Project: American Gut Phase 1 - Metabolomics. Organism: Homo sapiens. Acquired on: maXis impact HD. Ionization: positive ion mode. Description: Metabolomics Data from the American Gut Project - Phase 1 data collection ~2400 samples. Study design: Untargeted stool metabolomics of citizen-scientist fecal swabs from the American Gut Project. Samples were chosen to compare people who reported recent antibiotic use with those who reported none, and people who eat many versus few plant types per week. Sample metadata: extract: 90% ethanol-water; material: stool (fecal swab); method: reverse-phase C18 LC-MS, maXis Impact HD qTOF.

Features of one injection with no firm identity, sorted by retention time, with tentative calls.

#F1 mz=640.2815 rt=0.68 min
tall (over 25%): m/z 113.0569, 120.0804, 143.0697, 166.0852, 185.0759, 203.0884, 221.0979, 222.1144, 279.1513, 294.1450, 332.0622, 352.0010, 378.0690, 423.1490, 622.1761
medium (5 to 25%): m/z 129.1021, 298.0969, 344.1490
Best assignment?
Small ions: 120.0804 C8H10N+.

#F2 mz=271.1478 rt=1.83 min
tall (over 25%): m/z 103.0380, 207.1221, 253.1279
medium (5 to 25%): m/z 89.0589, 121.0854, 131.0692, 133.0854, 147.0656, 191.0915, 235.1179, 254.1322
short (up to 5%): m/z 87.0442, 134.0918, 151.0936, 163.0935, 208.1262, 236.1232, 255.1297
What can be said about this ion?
Small ions: 121.0854 C5H13O3+, 89.0589 C4H9O2+.

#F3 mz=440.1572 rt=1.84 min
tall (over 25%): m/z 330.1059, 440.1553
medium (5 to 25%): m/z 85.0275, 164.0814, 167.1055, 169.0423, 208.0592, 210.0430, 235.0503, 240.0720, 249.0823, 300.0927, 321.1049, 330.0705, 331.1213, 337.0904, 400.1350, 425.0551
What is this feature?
Small ions: 85.0275 C4H5O2+.

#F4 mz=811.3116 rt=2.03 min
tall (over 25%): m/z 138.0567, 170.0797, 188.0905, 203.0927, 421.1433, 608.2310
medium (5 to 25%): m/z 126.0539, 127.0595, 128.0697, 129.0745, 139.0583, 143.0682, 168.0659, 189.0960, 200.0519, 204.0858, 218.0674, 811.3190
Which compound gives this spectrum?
Mass differences fit C8H13NO5 to 608.2310. Small ions: 168.0659 C8H10NO3+.

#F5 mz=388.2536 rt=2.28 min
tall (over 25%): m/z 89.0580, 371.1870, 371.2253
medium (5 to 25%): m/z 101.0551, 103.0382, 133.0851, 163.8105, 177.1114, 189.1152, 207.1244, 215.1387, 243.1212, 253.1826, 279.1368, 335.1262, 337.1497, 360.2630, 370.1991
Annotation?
Tentative composition C16H38NO9+. The call may need more than this one scan. Much of the strong signal is not assigned to this ion.

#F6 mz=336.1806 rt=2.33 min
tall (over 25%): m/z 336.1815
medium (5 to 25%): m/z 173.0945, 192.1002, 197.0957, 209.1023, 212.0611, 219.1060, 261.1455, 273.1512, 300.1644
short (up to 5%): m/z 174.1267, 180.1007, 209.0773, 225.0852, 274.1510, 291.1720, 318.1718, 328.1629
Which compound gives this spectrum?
Tentative composition C18H26NO5+.

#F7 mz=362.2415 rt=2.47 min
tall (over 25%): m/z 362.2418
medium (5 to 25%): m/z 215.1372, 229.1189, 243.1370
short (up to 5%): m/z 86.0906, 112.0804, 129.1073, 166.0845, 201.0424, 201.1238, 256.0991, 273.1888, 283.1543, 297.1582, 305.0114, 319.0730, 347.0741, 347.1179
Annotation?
Tentative composition C18H33N3NaO3+. Another ion of the same compound would help confirm this.

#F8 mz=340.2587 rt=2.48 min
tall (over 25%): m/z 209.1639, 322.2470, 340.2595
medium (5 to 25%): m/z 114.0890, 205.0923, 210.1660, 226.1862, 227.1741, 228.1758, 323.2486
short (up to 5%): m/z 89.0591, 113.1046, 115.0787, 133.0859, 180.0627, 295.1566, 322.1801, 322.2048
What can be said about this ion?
C18H34N3O3+; most likely C18H33N3O3 as [M+H]+. No structure assigned. This scan alone may not settle the call.
Peak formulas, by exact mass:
340.2595 C18H34N3O3+ precursor
322.2470 C18H32N3O2+
227.1741 C12H23N2O2+
209.1639 C12H21N2O+
Ranked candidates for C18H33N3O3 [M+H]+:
O=C1CCCCCNC(=O)CCCCCNC(=O)CCCCCN1 0.15
O=C1CCCCCNC(=O)CCCCC(=O)NCCCCCCN1 (in silico) 0.11
something else 0.74
